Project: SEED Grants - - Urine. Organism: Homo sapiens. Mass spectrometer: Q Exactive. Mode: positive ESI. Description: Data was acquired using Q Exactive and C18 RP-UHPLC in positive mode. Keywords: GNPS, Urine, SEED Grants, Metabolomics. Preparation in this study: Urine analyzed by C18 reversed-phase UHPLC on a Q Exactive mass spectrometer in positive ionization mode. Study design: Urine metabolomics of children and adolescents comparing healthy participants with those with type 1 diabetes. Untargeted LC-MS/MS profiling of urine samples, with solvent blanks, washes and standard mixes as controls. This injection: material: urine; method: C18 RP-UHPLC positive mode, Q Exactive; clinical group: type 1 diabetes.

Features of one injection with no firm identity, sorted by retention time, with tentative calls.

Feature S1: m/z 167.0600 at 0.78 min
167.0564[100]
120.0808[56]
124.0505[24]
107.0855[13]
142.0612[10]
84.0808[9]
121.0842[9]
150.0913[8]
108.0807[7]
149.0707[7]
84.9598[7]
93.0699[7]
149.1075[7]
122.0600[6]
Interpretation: By mass alone: 84.0808 C5H10N+.

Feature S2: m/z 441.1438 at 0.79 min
204.0438[100]
441.1436[99] = C18H25N4O7S+ precursor
124.0869[61] = C6H10N3+
108.0443[54] = C6H6NO+
94.0651[32] = C6H8N+
357.1447[24]
405.1659[22]
85.0285[15] = C4H5O2+
156.0113[14] = C6H6NO2S+
124.0393[13] = C6H6NO2+
264.1227[13] = C14H18NO4+ (loss of C4H7N3O3S)
279.0905[13] = C12H15N4O2S+ (loss of C6H10O5)
132.0656[13] = C5H10NO3+
254.1019[13] = C12H16NO5+ (loss of C6H9N3O2S)
Interpretation: Likely Cc1cc(C)nc(NS(=O)(=O)c2ccc(NC3OC(CO)C(O)C(O)C3O)cc2)n1 (C18H24N4O7S, [M+H]+).
Possible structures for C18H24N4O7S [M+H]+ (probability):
- Cc1cc(C)nc(NS(=O)(=O)c2ccc(NC3OC(CO)C(O)C(O)C3O)cc2)n1, p=0.71
- something else, p=0.29

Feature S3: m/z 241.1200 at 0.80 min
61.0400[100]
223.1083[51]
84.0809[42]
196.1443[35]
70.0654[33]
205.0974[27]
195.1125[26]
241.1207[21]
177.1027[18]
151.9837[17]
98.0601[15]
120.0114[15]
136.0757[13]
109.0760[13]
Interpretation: By mass alone: 136.0757 C8H10NO+, 109.0760 C6H9N2+, 98.0601 C5H8NO+, 84.0809 C5H10N+, 70.0654 C4H8N+.

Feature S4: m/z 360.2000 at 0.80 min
360.2019[100] = C17H30NO7+ precursor
85.0285[40] = C4H5O2+
135.0804[25] = C9H11O+
153.0911[23] = C9H13O2+
60.0812[22] = C3H10N+
181.0855[21] = C10H13O3+ (loss of C7H17NO4)
163.0754[18] = C10H11O2+ (loss of C7H19NO5)
93.0699[17] = C7H9+
183.1130[15]
165.1028[13]
199.0965[12] = C10H15O4+ (loss of C7H15NO3)
260.1124[11] = C11H18NO6+ (loss of C6H12O)
114.0661[11]
76.0759[8] = C3H10NO+
Interpretation: C17H30NO7+; most likely C17H29NO7 as [M+H]+. No structure assigned.

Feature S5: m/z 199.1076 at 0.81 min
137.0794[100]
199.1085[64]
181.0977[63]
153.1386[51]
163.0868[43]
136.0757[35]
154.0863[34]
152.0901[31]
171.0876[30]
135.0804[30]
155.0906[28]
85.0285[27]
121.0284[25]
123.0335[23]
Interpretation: C9H15N2O3+; most likely C9H14N2O3 as [M+H]+. No structure assigned.

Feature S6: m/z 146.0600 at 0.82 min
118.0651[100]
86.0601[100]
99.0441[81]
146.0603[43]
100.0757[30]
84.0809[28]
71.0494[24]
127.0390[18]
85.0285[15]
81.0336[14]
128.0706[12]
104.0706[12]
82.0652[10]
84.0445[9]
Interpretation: The ion is C9H8NO+. May be an in-source fragment.

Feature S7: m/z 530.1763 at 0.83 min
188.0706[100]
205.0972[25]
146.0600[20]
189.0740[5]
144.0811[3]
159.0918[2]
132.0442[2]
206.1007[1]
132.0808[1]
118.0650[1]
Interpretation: Ranked ion formulas (unconfirmed): C25H28N3O10+ (score 0.33, explains 96%).

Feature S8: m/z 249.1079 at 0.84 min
129.0546[100] = C6H9O3+ (loss of C3H8N2O3)
61.0401[83]
111.0441[17] = C6H7O2+ (loss of C3H10N2O4)
171.0653[16] = C8H11O4+ (loss of CH6N2O2)
189.0758[15] = C8H13O5+ (loss of CH4N2O)
135.0440[6] = C8H7O2+ (loss of CH10N2O4)
153.0551[3]
130.0581[3]
107.0489[3]
147.0251[3]
83.0494[2]
188.0705[2]
231.1131[2]
125.0595[2]
Interpretation: C9H17N2O6+; most likely C9H16N2O6 as [M+H]+. No structure assigned.

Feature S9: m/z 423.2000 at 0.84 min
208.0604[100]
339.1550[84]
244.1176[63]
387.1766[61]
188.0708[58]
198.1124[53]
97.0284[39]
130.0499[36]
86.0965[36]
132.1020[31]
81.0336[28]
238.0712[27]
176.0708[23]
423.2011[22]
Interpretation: By mass alone: 132.1020 C6H14NO2+, 130.0499 C5H8NO3+, 97.0284 C5H5O2+, 86.0965 C5H12N+, 81.0336 C5H5O+.

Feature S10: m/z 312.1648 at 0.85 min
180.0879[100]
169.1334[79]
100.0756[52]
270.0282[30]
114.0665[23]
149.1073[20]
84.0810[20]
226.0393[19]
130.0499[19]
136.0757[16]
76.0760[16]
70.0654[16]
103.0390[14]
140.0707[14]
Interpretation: Ion formula probably C12H26NO8+. The call may need more than this one scan.

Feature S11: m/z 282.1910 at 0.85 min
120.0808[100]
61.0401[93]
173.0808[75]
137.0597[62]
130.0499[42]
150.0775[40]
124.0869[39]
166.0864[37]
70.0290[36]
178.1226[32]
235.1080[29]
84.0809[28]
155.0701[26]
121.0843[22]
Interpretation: By mass alone: 150.0775 C6H8N5+, 124.0869 C6H10N3+, 70.0290 C3H4NO+.

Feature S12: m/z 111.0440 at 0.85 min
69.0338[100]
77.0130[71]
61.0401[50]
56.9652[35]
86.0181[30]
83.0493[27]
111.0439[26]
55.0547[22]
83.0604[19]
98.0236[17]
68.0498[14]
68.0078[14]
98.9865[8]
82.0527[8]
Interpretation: C6H7O2+; most likely C6H6O2 as [M+H]+. No structure assigned.

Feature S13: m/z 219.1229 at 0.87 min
103.0390[100] = C4H7O3+ (loss of C6H12O2)
67.0546[79] = C5H7+ (loss of C5H12O5)
113.0597[53] = C6H9O2+ (loss of C4H10O3)
85.0649[52] = C5H9O+ (loss of C5H10O4)
57.0340[35] = C3H5O+ (loss of C7H14O4)
61.0401[28]
131.0703[23] = C6H11O3+ (loss of C4H8O2)
95.0491[19] = C6H7O+ (loss of C4H12O4)
187.0966[18] = C9H15O4+ (loss of CH4O)
188.0706[14]
146.0602[13]
132.0810[12]
144.1018[11]
177.9666[10]
Interpretation: Ion formula probably C10H19O5+. Another ion of the same compound would help confirm this.

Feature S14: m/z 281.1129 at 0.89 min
120.0808[100] = C8H10N+ (loss of C5H7NO5)
166.0863[37] = C9H12NO2+ (loss of C4H5NO3)
235.1078[32] = C12H15N2O3+ (loss of CH2O2)
70.0290[29] = C3H4NO+
281.1134[9] = C13H17N2O5+ precursor
74.0238[8] = C2H4NO2+
130.0499[5] = C5H8NO3+ (loss of C8H9NO2)
189.1023[5] = C11H13N2O+ (loss of C2H4O4)
121.0841[5]
109.0762[4]
88.0394[4]
192.1497[4]
218.0816[3]
173.0807[3]
Interpretation: Tentatively beta-aspartyl-phenylalanine, NC(CC(=O)NC(Cc1ccccc1)C(=O)O)C(=O)O (C13H16N2O5, [M+H]+).
Possible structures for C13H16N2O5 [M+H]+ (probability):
- beta-aspartyl-phenylalanine, NC(CC(=O)NC(Cc1ccccc1)C(=O)O)C(=O)O, p=0.61
- Asp-Phe, NC(CC(=O)O)C(=O)NC(Cc1ccccc1)C(=O)O, p=0.05
- something else, p=0.34

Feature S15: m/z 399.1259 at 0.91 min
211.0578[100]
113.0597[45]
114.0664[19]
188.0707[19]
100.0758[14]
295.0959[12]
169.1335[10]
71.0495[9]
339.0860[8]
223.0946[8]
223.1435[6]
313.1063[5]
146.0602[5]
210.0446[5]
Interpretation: By mass alone: 169.1335 C9H17N2O+, 114.0664 C4H8N3O+, 113.0597 C6H9O2+, 100.0758 C5H10NO+, 71.0495 C4H7O+.
